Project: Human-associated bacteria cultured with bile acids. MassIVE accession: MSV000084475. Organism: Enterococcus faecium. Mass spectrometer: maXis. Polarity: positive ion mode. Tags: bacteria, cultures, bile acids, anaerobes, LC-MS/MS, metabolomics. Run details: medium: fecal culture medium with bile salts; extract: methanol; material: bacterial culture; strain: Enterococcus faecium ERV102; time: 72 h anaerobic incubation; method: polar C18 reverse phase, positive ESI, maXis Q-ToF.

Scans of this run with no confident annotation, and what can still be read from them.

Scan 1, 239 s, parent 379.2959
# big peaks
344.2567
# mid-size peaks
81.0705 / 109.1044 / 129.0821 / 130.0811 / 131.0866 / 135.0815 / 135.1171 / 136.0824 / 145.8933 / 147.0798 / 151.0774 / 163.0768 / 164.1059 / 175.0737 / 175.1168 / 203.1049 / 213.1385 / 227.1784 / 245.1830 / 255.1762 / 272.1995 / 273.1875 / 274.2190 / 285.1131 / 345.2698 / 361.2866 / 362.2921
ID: Ion formula probably C22H39N2O3+.

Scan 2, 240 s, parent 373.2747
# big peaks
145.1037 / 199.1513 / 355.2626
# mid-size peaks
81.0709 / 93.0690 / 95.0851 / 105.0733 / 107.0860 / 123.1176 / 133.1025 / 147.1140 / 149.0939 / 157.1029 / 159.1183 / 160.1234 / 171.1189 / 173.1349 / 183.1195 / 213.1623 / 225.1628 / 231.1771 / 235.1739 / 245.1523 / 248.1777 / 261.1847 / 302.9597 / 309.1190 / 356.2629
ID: Composition C24H37O3+; not identified further. A better scan would help confirm this. Much of the strong signal is not assigned to this ion.

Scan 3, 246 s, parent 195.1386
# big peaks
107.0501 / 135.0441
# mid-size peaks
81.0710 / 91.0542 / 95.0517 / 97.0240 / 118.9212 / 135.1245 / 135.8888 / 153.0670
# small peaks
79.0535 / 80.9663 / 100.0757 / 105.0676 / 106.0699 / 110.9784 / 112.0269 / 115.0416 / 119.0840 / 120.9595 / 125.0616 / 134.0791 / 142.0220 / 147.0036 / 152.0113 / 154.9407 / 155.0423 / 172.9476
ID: Ion C12H19O2+, likely [M+H]+ of C12H18O2; structure open. Estimated probability 0.86.
Fragment ions: 107.0501 = C7H7O+ (loss of C5H12O); 91.0542 = C7H7+ (loss of C5H12O2); 81.0710 = C6H9+ (loss of C6H10O2); 79.0535 = C6H7+ (loss of C6H12O2)

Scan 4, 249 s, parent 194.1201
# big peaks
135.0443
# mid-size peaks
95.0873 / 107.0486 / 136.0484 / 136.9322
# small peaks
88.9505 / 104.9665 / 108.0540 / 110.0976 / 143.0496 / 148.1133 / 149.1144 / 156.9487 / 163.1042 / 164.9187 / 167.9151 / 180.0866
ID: Low-mass fragments fit 148.1133 C10H14N+, 110.0976 C7H12N+.

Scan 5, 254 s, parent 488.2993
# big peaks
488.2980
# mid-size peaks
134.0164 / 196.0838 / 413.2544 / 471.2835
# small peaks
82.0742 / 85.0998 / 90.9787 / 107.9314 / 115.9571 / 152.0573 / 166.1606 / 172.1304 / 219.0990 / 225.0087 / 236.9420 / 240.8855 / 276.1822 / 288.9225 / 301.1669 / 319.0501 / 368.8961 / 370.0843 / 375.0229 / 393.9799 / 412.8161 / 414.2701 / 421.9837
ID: Composition C26H43NNaO6+; not identified further. A better scan would help confirm this.

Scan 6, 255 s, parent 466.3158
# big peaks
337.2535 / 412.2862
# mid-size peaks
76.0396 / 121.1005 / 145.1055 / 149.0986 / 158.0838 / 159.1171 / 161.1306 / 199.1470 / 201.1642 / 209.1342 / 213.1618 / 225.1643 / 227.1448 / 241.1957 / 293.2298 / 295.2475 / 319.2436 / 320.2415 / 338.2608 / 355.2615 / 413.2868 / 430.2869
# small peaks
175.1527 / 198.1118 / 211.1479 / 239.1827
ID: Likely glycocholic acid, CC(CCC(=O)NCC(=O)O)C1CCC2C3C(O)CC4CC(O)CCC4(C)C3CC(O)C12C or a close isomer (C26H43NO6, [M+H]+). A better scan would help confirm this. Estimated probability 0.83.
Fragment ions: 412.2862 = C26H38NO3+ (loss of 3 H2O); 338.2608 = C24H34O+•; 337.2535 = C24H33O+ (loss of C2H11NO5); 319.2436 = C24H31+ (loss of C2H13NO6); 241.1957 = C18H25+; 227.1448 = C16H19O+; 225.1643 = C17H21+; 211.1479 = C16H19+; 209.1342 = C16H17+; 201.1642 = C15H21+; 159.1171 = C12H15+; 76.0396 = C2H6NO2+
Ranked candidates for C26H43NO6 [M+H]+: glycocholic acid, CC(CCC(=O)NCC(=O)O)C1CCC2C3C(O)CC4CC(O)CCC4(C)C3CC(O)C12C (0.10); CC(CCC(=O)NCC(=O)O)C1CCC2C3(O)CCC4CC(O)CCC4(C)C3CC(O)C12C (0.07); CC(CCC(=O)NCC(=O)O)C1CCC2C3CC(O)C4C(O)CCCC4(C)C3CC(O)C12C (0.06); glycohyocholic acid, CC(CCC(=O)NCC(=O)O)C1CCC2C3C(O)C(O)C4CC(O)CCC4(C)C3CCC12C (0.05); CC(CCC(=O)NCC(=O)O)C1CCC2C3CC(O)C4CC(O)CCC4(C)C3CC(O)C12C (0.03); other (0.69)

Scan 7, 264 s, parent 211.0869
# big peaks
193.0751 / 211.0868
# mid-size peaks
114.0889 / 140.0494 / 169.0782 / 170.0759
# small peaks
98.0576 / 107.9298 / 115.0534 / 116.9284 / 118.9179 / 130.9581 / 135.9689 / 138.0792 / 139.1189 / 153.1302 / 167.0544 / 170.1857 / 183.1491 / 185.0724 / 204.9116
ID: Ion C13H11N2O+, likely [M+H]+ of C13H10N2O; structure open.

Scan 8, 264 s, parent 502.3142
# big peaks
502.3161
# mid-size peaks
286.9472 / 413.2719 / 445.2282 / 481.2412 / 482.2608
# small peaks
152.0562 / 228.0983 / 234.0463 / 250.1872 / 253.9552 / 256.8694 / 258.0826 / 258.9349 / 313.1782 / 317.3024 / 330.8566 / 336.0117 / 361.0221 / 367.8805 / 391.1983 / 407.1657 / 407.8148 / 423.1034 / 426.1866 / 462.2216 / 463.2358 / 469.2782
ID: Ion formula probably C27H45NNaO6+. A better scan would help confirm this.
